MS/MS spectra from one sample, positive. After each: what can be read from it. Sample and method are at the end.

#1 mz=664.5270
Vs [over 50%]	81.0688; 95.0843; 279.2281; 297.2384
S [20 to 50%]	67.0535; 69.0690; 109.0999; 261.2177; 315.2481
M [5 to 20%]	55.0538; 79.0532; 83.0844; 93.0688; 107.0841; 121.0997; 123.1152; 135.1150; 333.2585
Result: Small ions: 83.0844 C6H11+, 69.0690 C5H9+, 67.0535 C5H7+, 55.0538 C4H7+. RT 6.5 min.

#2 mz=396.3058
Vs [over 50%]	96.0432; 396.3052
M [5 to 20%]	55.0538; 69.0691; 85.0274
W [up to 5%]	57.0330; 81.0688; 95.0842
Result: Small ions: 69.0691 C5H9+, 55.0538 C4H7+. RT 6.6 min.

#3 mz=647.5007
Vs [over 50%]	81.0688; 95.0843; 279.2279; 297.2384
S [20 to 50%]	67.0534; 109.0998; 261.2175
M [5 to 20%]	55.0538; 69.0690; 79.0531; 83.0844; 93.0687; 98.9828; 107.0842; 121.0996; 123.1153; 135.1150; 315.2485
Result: Small ions: 83.0844 C6H11+, 69.0690 C5H9+, 55.0538 C4H7+. RT 6.5 min.

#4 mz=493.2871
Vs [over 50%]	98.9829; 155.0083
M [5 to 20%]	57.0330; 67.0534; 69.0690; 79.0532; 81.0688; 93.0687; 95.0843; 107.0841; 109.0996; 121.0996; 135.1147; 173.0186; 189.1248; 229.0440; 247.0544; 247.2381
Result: Small ions: 69.0690 C5H9+, 57.0330 C3H5O+. RT 6.5 min.

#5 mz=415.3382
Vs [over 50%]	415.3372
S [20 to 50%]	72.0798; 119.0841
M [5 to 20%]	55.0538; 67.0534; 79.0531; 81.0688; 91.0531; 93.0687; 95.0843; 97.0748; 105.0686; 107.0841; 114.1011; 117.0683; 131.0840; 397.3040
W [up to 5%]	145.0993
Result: Small ions: 72.0798 C4H10N+, 55.0538 C4H7+. RT 6.5 min.

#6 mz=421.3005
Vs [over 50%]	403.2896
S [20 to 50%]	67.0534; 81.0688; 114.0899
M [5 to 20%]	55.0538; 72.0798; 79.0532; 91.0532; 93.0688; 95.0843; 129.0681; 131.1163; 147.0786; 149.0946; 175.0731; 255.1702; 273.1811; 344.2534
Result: Precursor loses H2O to 403.2896. Small ions: 72.0798 C4H10N+, 55.0538 C4H7+. RT 6.4 min.

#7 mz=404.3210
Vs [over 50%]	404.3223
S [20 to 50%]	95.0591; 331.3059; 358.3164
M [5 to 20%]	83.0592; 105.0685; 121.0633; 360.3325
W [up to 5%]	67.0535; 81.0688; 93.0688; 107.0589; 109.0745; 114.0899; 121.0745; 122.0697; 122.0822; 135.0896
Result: Precursor loses CO2 to 360.3325, CH2O2 to 358.3164. RT 6.4 min.

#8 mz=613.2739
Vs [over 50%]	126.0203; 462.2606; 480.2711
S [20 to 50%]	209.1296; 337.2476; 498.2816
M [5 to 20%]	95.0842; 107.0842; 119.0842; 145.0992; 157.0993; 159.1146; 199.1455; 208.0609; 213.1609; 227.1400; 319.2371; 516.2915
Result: Tentative composition C26H47N2O10S2+. The selected precursor is its M+2 isotope peak. RT 6.4 min.

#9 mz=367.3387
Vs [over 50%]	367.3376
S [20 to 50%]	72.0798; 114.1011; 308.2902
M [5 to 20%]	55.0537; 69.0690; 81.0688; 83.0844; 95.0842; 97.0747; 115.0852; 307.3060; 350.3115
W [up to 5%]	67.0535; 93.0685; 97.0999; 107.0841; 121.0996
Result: Precursor loses NH3 to 350.3115. Small ions: 83.0844 C6H11+, 72.0798 C4H10N+, 69.0690 C5H9+, 67.0535 C5H7+, 55.0537 C4H7+. RT 6.5 min.

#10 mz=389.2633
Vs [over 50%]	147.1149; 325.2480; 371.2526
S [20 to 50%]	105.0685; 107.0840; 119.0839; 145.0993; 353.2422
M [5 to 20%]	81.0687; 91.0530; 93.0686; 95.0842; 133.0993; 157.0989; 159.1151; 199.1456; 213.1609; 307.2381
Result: Precursor loses H2O to 371.2526, 2 H2O to 353.2422, CH2O2 + H2O to 325.2480. RT 6.4 min.

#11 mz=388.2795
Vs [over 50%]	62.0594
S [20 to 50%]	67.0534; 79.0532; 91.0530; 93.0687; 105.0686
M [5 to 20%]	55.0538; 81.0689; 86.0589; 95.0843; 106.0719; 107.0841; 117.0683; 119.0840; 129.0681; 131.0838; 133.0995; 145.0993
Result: Small ions: 86.0589 C4H8NO+, 62.0594 C2H8NO+, 55.0538 C4H7+. RT 6.5 min.

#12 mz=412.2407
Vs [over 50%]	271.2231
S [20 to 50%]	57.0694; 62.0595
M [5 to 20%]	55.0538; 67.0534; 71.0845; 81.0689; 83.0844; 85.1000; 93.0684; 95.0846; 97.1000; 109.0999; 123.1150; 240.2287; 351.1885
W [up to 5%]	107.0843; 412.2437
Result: Precursor loses C2H8NO4P to 271.2231. Small ions: 97.1000 C7H13+, 85.1000 C6H13+, 83.0844 C6H11+, 71.0845 C5H11+, 62.0595 C2H8NO+, 57.0694 C4H9+, 55.0538 C4H7+. RT 6.4 min.

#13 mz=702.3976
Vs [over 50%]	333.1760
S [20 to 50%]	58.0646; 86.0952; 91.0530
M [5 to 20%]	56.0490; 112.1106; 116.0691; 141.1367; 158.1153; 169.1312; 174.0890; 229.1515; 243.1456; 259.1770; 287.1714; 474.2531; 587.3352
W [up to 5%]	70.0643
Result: Small ions: 58.0646 C3H8N+, 56.0490 C3H6N+. RT 6.5 min.

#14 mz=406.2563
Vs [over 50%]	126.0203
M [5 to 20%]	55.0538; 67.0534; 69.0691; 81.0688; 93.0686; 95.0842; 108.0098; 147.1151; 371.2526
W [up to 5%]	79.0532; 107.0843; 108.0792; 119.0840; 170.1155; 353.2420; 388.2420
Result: Small ions: 69.0691 C5H9+, 55.0538 C4H7+. RT 6.6 min.

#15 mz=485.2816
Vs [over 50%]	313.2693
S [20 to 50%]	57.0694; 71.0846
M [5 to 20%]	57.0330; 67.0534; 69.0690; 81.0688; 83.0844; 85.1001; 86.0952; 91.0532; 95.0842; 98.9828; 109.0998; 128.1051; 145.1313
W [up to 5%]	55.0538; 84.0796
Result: Small ions: 85.1001 C6H13+, 83.0844 C6H11+, 71.0846 C5H11+, 69.0690 C5H9+, 57.0694 C4H9+, 57.0330 C3H5O+. RT 6.6 min.

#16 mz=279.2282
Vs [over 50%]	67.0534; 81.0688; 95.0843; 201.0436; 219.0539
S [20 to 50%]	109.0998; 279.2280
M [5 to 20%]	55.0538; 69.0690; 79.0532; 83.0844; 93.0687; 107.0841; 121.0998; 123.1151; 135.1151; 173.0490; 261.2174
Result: Precursor loses H2O to 261.2174. Small ions: 83.0844 C6H11+, 69.0690 C5H9+, 55.0538 C4H7+. RT 6.4 min.

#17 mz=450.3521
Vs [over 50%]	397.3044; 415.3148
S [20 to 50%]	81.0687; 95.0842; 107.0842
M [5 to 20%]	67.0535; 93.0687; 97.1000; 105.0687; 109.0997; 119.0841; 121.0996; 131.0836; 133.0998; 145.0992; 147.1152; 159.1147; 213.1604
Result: Precursor loses H2O + NH3 to 415.3148. Small ions: 67.0535 C5H7+. RT 6.5 min.

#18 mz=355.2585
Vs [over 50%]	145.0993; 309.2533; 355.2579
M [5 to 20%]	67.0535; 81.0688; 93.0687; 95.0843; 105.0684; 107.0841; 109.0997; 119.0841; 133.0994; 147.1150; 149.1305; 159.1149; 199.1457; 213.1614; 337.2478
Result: Precursor loses H2O to 337.2478, CH2O2 to 309.2533. Small ions: 67.0535 C5H7+. RT 6.4 min.

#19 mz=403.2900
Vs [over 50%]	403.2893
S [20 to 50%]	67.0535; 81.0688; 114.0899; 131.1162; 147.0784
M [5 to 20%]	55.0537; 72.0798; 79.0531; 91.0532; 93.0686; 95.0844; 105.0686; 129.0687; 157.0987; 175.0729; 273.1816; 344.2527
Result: Small ions: 72.0798 C4H10N+, 67.0535 C5H7+, 55.0537 C4H7+. RT 6.4 min.

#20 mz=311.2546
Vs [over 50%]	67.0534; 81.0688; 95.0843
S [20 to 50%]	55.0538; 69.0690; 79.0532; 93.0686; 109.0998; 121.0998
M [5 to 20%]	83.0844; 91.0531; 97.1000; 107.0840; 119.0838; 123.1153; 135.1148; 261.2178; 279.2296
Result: Precursor loses CH4O to 279.2296. Small ions: 97.1000 C7H13+, 83.0844 C6H11+, 69.0690 C5H9+, 55.0538 C4H7+. RT 6.6 min.

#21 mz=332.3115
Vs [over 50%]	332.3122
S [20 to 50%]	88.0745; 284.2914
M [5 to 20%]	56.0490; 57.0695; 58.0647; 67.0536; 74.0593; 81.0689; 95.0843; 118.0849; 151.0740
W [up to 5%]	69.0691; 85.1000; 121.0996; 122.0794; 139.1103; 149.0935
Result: Small ions: 88.0745 C4H10NO+, 85.1000 C6H13+, 74.0593 C3H8NO+, 69.0691 C5H9+, 67.0536 C5H7+, 58.0647 C3H8N+, 57.0695 C4H9+, 56.0490 C3H6N+. RT 6.6 min.

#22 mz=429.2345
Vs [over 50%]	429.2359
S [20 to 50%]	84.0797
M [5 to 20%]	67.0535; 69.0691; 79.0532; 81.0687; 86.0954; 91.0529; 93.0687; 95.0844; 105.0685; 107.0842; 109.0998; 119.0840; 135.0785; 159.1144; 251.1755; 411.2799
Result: Small ions: 86.0954 C5H12N+, 84.0797 C5H10N+, 69.0691 C5H9+, 67.0535 C5H7+. Commonly read as 86.0954 (leucine or isoleucine immonium), 84.0797 (lysine or pipecolate immonium), though other structures fit. RT 6.5 min.

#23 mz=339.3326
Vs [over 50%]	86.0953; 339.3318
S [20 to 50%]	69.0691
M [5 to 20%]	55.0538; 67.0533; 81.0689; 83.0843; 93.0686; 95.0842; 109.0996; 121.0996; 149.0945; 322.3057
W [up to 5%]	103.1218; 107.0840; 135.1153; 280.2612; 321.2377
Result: Precursor loses NH3 to 322.3057. Small ions: 86.0953 C5H12N+, 69.0691 C5H9+, 55.0538 C4H7+. Commonly read as 86.0953 (leucine or isoleucine immonium), though other structures fit. RT 6.5 min.

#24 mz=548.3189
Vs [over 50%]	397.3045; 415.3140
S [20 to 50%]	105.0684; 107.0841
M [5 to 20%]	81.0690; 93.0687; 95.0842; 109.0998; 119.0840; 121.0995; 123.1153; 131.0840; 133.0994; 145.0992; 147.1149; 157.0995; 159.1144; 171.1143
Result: Unknown. RT 6.5 min.

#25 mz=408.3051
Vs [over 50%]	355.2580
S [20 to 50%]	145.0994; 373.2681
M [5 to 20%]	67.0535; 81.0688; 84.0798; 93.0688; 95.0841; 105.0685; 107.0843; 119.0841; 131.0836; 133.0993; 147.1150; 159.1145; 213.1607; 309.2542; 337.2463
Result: Precursor loses H2O + NH3 to 373.2681. Small ions: 84.0798 C5H10N+. Commonly read as 84.0798 (lysine or pipecolate immonium), though other structures fit. RT 6.6 min.

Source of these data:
Sample origin: Mus musculus
Instrument: Q Exactive
Run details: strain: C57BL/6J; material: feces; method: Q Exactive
Project: Hyperglycemic Gut Antibiotic Resilience
